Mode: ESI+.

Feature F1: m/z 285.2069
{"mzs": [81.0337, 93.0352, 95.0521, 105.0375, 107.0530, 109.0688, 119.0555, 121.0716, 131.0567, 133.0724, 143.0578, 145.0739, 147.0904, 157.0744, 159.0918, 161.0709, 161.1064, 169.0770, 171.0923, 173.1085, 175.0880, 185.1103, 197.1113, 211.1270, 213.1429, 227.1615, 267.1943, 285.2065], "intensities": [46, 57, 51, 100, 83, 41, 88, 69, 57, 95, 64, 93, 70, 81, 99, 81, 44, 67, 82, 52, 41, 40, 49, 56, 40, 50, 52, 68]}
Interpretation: By mass alone: 81.0337 C5H5O+. RT 6.2 min.

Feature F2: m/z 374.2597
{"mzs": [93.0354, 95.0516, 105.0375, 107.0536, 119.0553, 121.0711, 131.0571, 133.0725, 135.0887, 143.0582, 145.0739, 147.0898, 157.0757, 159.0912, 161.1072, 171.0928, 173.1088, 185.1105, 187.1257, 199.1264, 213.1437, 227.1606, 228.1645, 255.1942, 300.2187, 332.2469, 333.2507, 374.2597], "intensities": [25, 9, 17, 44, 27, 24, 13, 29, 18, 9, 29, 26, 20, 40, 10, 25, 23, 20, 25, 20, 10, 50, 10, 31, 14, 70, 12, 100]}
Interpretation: By mass alone: 161.1072 C10H13N2+, 157.0757 C10H9N2+. RT 6.2 min.

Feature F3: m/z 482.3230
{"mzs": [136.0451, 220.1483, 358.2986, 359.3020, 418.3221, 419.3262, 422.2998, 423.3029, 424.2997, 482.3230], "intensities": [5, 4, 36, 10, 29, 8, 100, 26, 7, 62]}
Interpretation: Mass differences fit C2H4O2 to 422.2998. Ranked ion formulas (unconfirmed): C25H44N3O6+ (52% of fragment height). RT 6.3 min.

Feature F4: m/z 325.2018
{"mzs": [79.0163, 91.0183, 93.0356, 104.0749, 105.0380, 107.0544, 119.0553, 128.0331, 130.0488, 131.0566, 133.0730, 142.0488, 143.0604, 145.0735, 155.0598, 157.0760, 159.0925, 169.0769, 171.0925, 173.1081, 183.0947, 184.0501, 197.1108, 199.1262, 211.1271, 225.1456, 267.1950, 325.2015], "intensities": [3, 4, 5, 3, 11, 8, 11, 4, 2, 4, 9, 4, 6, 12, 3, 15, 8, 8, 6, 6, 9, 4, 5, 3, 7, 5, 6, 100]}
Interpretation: By mass alone: 157.0760 C10H9N2+, 143.0604 C9H7N2+. RT 6.4 min.

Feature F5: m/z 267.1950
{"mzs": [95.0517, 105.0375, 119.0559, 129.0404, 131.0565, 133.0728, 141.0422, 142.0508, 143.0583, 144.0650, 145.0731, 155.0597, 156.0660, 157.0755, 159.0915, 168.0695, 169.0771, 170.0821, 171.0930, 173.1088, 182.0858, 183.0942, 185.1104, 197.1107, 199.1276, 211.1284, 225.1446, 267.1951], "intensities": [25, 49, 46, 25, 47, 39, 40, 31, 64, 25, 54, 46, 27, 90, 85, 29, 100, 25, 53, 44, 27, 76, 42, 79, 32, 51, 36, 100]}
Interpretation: No confident match or formula. RT 6.4 min.

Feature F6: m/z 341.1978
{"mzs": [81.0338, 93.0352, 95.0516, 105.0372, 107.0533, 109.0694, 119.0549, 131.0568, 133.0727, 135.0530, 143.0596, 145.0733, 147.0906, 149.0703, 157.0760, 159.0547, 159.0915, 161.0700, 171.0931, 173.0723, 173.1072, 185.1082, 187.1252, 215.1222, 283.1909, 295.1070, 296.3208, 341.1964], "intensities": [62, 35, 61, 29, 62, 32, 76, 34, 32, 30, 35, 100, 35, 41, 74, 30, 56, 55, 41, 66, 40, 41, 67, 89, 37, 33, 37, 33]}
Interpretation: By mass alone: 157.0760 C10H9N2+, 81.0338 C5H5O+. RT 6.5 min.

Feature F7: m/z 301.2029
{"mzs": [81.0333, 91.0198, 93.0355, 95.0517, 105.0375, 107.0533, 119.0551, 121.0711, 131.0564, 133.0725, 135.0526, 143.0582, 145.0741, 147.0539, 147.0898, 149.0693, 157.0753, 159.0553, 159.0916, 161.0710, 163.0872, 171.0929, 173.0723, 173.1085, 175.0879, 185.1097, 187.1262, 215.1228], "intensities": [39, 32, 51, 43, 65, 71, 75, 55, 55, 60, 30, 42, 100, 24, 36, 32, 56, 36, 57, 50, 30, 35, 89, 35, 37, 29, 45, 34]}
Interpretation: By mass alone: 81.0333 C5H5O+. RT 6.5 min.

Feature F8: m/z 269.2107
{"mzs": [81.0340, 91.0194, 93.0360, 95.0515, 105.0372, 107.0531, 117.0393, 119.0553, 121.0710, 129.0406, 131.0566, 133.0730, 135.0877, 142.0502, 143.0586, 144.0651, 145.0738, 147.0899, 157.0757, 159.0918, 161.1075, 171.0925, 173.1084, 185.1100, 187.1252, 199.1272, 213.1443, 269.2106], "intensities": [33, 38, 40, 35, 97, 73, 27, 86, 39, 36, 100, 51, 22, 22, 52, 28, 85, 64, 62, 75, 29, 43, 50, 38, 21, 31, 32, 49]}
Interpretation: By mass alone: 81.0340 C5H5O+. RT 6.5 min.

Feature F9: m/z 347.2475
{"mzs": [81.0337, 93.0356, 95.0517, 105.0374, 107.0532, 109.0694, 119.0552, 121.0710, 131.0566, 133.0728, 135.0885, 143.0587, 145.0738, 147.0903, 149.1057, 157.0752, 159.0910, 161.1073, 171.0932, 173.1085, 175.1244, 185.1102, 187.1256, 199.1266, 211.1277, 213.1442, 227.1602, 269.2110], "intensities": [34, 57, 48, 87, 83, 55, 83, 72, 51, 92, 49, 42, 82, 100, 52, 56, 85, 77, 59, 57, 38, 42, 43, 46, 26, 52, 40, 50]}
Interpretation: By mass alone: 161.1073 C10H13N2+, 81.0337 C5H5O+. RT 6.5 min.

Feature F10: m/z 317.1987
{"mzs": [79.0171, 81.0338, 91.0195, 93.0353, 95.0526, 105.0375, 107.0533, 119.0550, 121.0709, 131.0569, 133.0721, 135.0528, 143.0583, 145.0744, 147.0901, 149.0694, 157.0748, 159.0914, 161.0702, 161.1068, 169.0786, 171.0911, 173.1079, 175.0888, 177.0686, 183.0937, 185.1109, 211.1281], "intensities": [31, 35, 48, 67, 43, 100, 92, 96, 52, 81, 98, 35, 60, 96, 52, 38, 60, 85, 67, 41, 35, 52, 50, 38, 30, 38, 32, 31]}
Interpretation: By mass alone: 161.1068 C10H13N2+, 81.0338 C5H5O+. RT 6.6 min.

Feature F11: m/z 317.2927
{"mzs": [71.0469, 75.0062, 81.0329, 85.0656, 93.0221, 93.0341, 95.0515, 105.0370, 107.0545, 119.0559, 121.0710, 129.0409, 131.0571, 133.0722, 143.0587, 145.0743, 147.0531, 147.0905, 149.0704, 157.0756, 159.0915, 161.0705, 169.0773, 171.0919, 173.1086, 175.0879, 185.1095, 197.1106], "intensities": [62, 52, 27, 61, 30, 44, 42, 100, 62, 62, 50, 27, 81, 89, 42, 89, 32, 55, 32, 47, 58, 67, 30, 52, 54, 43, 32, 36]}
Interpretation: No confident match or formula. RT 6.6 min.

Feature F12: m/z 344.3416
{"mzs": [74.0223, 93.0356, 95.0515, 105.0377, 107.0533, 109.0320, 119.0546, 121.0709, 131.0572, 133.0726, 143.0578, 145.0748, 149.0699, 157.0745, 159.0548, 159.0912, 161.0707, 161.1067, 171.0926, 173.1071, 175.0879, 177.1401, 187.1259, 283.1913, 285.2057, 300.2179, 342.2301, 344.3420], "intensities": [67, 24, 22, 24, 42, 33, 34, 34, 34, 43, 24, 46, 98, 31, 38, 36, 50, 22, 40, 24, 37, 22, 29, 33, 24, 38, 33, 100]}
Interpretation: No confident match or formula. RT 6.7 min.

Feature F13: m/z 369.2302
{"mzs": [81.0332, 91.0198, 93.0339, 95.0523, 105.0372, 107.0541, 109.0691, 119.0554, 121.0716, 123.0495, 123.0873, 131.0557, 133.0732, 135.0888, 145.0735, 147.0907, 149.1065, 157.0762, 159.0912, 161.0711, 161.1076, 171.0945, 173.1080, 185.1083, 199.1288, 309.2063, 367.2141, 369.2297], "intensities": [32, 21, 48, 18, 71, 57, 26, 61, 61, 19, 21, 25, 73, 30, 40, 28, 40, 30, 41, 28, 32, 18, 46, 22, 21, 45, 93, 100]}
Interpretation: By mass alone: 161.1076 C10H13N2+, 157.0762 C10H9N2+, 93.0339 C6H5O+, 81.0332 C5H5O+. RT 6.8 min.

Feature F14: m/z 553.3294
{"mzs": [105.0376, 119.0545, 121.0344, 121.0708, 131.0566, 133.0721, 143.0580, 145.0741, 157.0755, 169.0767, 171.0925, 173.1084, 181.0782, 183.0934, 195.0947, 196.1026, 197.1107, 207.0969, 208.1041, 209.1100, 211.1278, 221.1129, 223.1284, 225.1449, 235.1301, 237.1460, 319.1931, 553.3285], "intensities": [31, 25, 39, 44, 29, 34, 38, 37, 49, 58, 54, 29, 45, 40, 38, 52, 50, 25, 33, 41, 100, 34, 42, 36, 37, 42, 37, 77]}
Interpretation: By mass alone: 157.0755 C10H9N2+. RT 6.8 min.

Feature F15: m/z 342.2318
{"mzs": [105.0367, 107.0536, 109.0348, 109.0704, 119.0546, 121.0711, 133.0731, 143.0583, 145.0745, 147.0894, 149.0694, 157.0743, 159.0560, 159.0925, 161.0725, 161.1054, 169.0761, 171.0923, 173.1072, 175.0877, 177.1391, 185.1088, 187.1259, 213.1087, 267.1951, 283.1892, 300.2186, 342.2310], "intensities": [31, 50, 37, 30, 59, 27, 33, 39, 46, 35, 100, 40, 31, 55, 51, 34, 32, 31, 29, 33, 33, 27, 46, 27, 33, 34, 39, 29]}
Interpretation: No annotation. RT 6.9 min.

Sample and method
Source: Sarcophyton glaucum
Acquired on: maXis
Sample metadata: setting: Turtle Cove; material: soft coral crude extract; strain: S. glaucum clade D; method: C18 reverse phase, ESI positive, maXis; latitude and longitude as deposited: 7.08 N, 134.26 E; extract: dichloromethane-methanol (1:1)
Data set: Sarcophyton coral samples from Palau
Keywords: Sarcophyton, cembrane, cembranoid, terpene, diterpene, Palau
